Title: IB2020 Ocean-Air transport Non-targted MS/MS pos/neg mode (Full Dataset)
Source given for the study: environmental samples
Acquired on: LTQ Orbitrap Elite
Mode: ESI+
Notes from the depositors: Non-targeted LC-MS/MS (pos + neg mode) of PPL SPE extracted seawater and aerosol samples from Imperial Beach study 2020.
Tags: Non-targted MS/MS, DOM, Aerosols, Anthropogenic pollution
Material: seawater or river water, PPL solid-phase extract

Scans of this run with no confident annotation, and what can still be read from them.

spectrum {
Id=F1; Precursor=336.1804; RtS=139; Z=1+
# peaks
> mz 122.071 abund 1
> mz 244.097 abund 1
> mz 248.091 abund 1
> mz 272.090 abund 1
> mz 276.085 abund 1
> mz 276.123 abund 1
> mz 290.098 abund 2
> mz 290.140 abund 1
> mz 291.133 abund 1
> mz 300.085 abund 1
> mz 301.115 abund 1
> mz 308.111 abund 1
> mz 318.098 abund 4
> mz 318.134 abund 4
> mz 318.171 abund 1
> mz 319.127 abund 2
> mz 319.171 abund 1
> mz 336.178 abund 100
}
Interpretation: Ion formula probably C18H26NO5+. This spectrum alone may not be enough to confirm it.

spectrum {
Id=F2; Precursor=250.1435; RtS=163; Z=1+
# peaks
> mz 95.049 abund 1 C6H7O+
> mz 127.075 abund 2 C7H11O2+
> mz 190.048 abund 1
> mz 190.085 abund 3 C11H12NO2+ (C3H8O lost)
> mz 204.064 abund 1
> mz 204.101 abund 3 C12H14NO2+ (C2H6O lost)
> mz 204.137 abund 1 C13H18NO+ (CH2O2 lost)
> mz 206.079 abund 1 C11H12NO3+ (C3H8 lost)
> mz 206.116 abund 1 C12H16NO2+ (C2H4O lost)
> mz 218.079 abund 1
> mz 218.117 abund 1 C13H16NO2+ (CH4O lost)
> mz 222.075 abund 1
> mz 222.111 abund 2 C12H16NO3+ (C2H4 lost)
> mz 232.061 abund 2
> mz 232.096 abund 6
> mz 232.114 abund 1
> mz 232.131 abund 3 C14H18NO2+ (H2O lost)
> mz 250.143 abund 100 C14H20NO3+ (precursor)
}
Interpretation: Ion formula probably C14H20NO3+. Another ion of the same compound would help confirm this. Confidence 0.73.

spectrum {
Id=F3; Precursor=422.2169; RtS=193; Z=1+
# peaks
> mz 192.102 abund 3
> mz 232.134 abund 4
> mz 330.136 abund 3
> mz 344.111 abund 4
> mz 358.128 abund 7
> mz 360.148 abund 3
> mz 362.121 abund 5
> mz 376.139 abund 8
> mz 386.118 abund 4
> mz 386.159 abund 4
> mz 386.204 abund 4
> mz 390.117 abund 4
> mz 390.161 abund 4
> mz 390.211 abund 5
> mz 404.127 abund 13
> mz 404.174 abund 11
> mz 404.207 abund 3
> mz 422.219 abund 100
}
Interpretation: Precursor loses H2O to 404.207.

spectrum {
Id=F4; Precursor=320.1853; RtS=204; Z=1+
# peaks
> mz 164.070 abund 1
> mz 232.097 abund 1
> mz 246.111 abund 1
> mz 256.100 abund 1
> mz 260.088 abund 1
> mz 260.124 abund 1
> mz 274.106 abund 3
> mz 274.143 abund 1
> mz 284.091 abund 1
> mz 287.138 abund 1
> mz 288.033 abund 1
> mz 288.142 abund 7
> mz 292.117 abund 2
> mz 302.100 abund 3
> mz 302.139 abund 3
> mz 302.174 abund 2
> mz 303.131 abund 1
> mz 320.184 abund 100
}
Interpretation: Precursor loses H2O to 302.174, C2H6O to 274.143.

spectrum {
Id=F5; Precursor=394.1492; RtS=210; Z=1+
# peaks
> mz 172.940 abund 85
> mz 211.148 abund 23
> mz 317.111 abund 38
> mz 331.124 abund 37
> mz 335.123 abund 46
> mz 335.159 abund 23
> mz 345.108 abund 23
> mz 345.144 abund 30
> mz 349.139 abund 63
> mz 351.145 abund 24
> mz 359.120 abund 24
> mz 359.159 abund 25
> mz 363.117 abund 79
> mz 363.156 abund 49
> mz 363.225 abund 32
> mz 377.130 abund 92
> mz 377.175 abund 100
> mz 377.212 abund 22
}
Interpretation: Precursor loses HNCO to 351.145.

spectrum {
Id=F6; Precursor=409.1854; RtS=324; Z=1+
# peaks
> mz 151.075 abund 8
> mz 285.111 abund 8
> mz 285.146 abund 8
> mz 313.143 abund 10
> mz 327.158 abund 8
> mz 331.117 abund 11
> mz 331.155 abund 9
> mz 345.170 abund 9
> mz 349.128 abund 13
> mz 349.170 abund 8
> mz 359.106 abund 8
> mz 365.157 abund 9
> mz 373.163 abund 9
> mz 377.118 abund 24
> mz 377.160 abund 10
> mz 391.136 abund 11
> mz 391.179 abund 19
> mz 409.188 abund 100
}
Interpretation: Precursor loses CH4O to 377.160, 2 H2O to 373.163, CH2O2 + H2O to 345.170.

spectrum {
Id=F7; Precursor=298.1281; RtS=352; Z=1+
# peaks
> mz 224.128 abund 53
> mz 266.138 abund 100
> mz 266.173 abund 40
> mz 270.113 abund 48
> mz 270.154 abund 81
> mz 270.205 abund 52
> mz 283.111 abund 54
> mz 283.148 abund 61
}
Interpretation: Ion formula C14H20NO6+; adduct and structure open. This scan alone may not settle the call.

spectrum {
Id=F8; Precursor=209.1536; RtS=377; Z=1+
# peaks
> mz 135.080 abund 1 C9H11O+ (C4H10O lost)
> mz 149.096 abund 1 C10H13O+ (C3H8O lost)
> mz 153.091 abund 2 C9H13O2+ (C4H8 lost)
> mz 177.090 abund 1
> mz 181.101 abund 1
> mz 191.106 abund 1
> mz 209.153 abund 100 C13H21O2+ (precursor)
}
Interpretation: Ion formula probably C13H21O2+. Confidence 0.68.

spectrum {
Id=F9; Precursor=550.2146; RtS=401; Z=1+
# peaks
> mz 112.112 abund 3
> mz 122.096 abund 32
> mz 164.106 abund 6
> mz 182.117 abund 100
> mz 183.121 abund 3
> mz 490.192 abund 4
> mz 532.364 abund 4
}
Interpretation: Tentative formulas, best first: C23H36NO14+ (85% of fragment height); C27H33N3NaO8+ (94% of fragment height). If C23H36NO14+: main product ions: 490.192 C21H32NO12+, 182.117 C10H16NO2+, 164.106 C10H14NO+, 122.096 C8H12N+.

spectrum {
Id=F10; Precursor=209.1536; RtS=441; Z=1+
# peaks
> mz 107.085 abund 1 C8H11+
> mz 121.101 abund 2 C9H13+ (C4H8O2 lost)
> mz 135.080 abund 3 C9H11O+ (C4H10O lost)
> mz 135.116 abund 2 C10H15+ (C3H6O2 lost)
> mz 149.059 abund 2
> mz 149.095 abund 5 C10H13O+ (C3H8O lost)
> mz 149.131 abund 2 C11H17+ (C2H4O2 lost)
> mz 153.090 abund 2 C9H13O2+ (C4H8 lost)
> mz 163.112 abund 2 C11H15O+ (C2H6O lost)
> mz 167.085 abund 2
> mz 167.106 abund 2 C10H15O2+ (C3H6 lost)
> mz 177.090 abund 2
> mz 179.085 abund 1
> mz 181.101 abund 5
> mz 191.105 abund 2
> mz 191.142 abund 2 C13H19O+ (H2O lost)
> mz 194.109 abund 3
> mz 209.152 abund 100 C13H21O2+ (precursor)
}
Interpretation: C13H21O2+; most likely C13H20O2 as [M+H]+. No structure assigned. Confidence 0.81.

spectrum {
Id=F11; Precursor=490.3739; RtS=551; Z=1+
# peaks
> mz 86.096 abund 1
> mz 104.107 abund 42 C5H14NO+
> mz 105.110 abund 2
> mz 132.101 abund 13 C6H14NO2+
> mz 490.372 abund 100 C26H52NO7+ (precursor)
}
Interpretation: Likely LDGCC 16:0, CCCCCCCCCCCCCCCC(=O)OCC(O)COC(OCC[N+](C)(C)C)C(=O)[O-] or a close isomer (C26H51NO7, [M+H]+). Confidence 0.84.
Chance of each structure for C26H51NO7 [M+H]+: LDGCC 16:0, CCCCCCCCCCCCCCCC(=O)OCC(O)COC(OCC[N+](C)(C)C)C(=O)[O-] (84%); other (16%)

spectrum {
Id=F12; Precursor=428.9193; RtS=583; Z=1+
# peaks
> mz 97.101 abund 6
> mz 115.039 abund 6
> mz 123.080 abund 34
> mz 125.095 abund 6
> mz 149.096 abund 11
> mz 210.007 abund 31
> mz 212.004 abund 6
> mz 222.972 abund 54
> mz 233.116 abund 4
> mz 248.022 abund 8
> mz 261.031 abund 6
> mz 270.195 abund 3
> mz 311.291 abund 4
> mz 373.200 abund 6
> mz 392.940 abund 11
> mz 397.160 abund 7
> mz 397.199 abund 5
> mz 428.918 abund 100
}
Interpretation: Precursor loses HCl to 392.940. Small ions: 115.039 C5H7O3+, 97.101 C7H13+.

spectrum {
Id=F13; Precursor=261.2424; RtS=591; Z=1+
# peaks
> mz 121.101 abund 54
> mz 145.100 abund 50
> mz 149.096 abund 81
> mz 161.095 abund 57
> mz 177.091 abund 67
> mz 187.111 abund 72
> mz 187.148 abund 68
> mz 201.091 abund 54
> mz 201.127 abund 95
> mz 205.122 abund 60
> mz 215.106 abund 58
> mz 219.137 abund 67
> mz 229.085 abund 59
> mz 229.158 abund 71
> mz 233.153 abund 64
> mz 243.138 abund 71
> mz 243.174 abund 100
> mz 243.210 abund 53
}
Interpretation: Ion formula C15H33O3+; adduct and structure open. This scan alone may not settle the call.

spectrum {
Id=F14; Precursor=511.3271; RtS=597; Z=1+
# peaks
> mz 83.049 abund 44 C5H7O+
> mz 95.085 abund 69 C7H11+
> mz 109.101 abund 50 C8H13+
> mz 111.044 abund 44 C6H7O2+
> mz 111.116 abund 35 C8H15+
> mz 123.116 abund 34 C9H15+
> mz 135.080 abund 49 C9H11O+
> mz 219.174 abund 48 C15H23O+
> mz 231.139 abund 32
> mz 233.153 abund 60 C15H21O2+
> mz 237.111 abund 100 C13H17O4+
> mz 259.167 abund 46 C17H23O2+
> mz 285.240 abund 39 C17H33O3+
> mz 315.264 abund 43
> mz 325.144 abund 32
> mz 382.406 abund 32
> mz 479.230 abund 47
> mz 479.279 abund 60
}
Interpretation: Ion formula probably C28H47O8+. This scan alone may not settle the call. Confidence 0.74.

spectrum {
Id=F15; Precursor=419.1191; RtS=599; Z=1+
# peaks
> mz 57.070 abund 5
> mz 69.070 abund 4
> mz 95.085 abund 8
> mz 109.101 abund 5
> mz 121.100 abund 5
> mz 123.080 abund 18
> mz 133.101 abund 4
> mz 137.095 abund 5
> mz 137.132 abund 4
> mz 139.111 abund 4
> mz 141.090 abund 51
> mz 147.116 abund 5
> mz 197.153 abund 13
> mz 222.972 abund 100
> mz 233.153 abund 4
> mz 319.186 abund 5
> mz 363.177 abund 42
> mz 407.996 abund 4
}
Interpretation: Small ions: 121.100 C9H13+, 109.101 C8H13+, 95.085 C7H11+, 57.070 C4H9+.

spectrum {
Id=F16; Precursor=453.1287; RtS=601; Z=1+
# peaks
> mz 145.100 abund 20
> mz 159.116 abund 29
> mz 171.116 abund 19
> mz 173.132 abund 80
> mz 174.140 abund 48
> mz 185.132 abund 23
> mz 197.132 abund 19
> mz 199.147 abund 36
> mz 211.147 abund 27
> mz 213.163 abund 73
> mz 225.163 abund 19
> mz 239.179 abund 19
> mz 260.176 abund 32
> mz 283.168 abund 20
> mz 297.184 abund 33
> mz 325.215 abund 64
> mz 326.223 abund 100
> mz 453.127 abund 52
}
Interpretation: Small ions: 173.132 C13H17+, 171.116 C13H15+, 159.116 C12H15+, 145.100 C11H13+.

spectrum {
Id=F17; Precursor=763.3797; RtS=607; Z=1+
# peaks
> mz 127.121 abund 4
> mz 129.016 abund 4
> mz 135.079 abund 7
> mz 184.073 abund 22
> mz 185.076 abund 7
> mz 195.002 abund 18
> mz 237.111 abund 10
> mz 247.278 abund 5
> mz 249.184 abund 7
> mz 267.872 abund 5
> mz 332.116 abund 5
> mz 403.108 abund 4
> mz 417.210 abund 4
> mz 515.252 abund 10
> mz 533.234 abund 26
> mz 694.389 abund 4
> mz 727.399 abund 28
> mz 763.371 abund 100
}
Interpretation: Precursor loses HCl to 727.399. Small ions: 127.121 C7H15N2+.

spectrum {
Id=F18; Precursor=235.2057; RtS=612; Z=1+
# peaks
> mz 57.070 abund 1 C4H9+
> mz 109.101 abund 1 C8H13+
> mz 111.053 abund 2
> mz 121.101 abund 1 C9H13+
> mz 123.080 abund 1 C8H11O+
> mz 133.101 abund 1 C10H13+
> mz 137.096 abund 1 C9H13O+ (C7H14 lost)
> mz 147.116 abund 1 C11H15+ (C5H12O lost)
> mz 151.038 abund 5
> mz 151.111 abund 6 C10H15O+ (C6H12 lost)
> mz 161.096 abund 1
> mz 161.132 abund 1 C12H17+ (C4H10O lost)
> mz 165.127 abund 3 C11H17O+ (C5H10 lost)
> mz 179.106 abund 10
> mz 179.142 abund 2 C12H19O+ (C4H8 lost)
> mz 207.174 abund 2 C14H23O+ (C2H4 lost)
> mz 217.194 abund 3 C16H25+ (H2O lost)
> mz 235.204 abund 100 C16H27O+ (precursor)
}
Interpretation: Ion formula C16H27O+; adduct and structure open. Confidence 0.92.
Chance of each structure for C16H26O [M+H]+: CC1CC(C)(C)C2=C(CC3(C)OC3C2)C1(C)C (13%); CCCC12CCC3(C1)C(CCCC3(C)C)C2=O (12%); C=CC1OC1(C)CCC=C(C)CCC=C(C)C (in silico) (4%); other (71%)

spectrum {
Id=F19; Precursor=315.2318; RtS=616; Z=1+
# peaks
> mz 109.064 abund 1
> mz 154.108 abund 1
> mz 170.085 abund 2
> mz 203.106 abund 11 C13H15O2+
> mz 259.168 abund 58 C17H23O2+ (C4H8 lost)
> mz 315.231 abund 100 C21H31O2+ (precursor)
}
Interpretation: C21H31O2+; most likely C21H30O2 as [M+H]+. No structure assigned. Confidence 0.84.

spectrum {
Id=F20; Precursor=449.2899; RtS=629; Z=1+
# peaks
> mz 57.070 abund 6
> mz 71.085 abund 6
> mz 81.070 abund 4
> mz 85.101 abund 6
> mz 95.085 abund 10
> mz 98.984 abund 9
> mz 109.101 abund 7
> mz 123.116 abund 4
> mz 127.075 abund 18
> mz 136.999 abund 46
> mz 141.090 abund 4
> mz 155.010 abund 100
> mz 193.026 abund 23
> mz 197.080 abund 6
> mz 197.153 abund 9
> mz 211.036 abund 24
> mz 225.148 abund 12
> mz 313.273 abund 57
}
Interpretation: Ion formula probably C26H41O6+. This scan alone may not settle the call. Some main peaks are unassigned, so the spectrum may be mixed.

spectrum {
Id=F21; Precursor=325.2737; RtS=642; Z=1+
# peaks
> mz 57.070 abund 18 C4H9+
> mz 71.085 abund 10 C5H11+
> mz 95.085 abund 4 C7H11+
> mz 109.101 abund 5 C8H13+
> mz 125.096 abund 3
> mz 127.075 abund 51 C7H11O2+
> mz 139.074 abund 6 C8H11O2+
> mz 151.149 abund 4
> mz 171.138 abund 9 C10H19O2+
> mz 181.159 abund 3
> mz 195.137 abund 90 C12H19O2+
> mz 209.116 abund 49
> mz 213.148 abund 71 C12H21O3+
> mz 237.111 abund 100
> mz 269.137 abund 15
> mz 293.174 abund 9
> mz 293.246 abund 3
> mz 325.273 abund 18 C20H37O3+ (precursor)
}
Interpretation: C20H37O3+; most likely C20H36O3 as [M+H]+. No structure assigned. Confidence 0.82.

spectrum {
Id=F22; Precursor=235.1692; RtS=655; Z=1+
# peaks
> mz 109.101 abund 1 C8H13+
> mz 137.096 abund 1 C9H13O+ (C6H10O lost)
> mz 151.039 abund 1
> mz 151.112 abund 1 C10H15O+ (C5H8O lost)
> mz 161.096 abund 1 C11H13O+ (C4H10O lost)
> mz 165.127 abund 1 C11H17O+ (C4H6O lost)
> mz 175.112 abund 1 C12H15O+ (C3H8O lost)
> mz 179.070 abund 1
> mz 179.084 abund 1
> mz 179.106 abund 6 C11H15O2+ (C4H8 lost)
> mz 179.143 abund 1 C12H19O+ (C3H4O lost)
> mz 189.129 abund 1
> mz 193.159 abund 1 C13H21O+ (C2H2O lost)
> mz 207.118 abund 1
> mz 217.123 abund 1
> mz 220.123 abund 1
> mz 223.050 abund 1
> mz 235.168 abund 100 C15H23O2+ (precursor)
}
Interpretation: C15H23O2+; most likely C15H22O2 as [M+H]+. No structure assigned. Confidence 0.72.
Chance of each structure for C15H22O2 [M+H]+: Petasol, C=C(C)C1CC2(C)C(=CC1=O)CCC(O)C2C (7%); 3,5-ditert-butyl-2-methylcyclohexa-2,5-diene-1,4-dione, CC1=C(C(C)(C)C)C(=O)C(C(C)(C)C)=CC1=O (3%); other (90%)
